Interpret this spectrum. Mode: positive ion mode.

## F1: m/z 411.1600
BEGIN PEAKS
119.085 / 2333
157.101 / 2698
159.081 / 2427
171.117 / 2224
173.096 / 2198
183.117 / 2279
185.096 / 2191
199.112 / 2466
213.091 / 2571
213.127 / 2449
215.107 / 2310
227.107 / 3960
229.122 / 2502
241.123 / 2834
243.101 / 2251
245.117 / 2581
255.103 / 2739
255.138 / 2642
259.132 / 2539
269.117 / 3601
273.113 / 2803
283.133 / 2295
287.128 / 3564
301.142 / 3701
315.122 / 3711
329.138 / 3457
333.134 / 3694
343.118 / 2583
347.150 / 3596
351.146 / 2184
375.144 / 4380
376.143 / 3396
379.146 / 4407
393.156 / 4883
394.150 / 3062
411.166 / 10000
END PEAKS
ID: Reads as calcium adduct ion (CaC15H33NO7S+). tR 308 s.

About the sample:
Source given for the study: environmental samples
Instrument: Q Exactive
Preparation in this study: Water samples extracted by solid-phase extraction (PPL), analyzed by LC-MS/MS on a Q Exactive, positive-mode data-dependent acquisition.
Setting: coral reef, Moorea
Material: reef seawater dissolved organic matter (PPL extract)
Extract: solid-phase extraction (PPL)
Study: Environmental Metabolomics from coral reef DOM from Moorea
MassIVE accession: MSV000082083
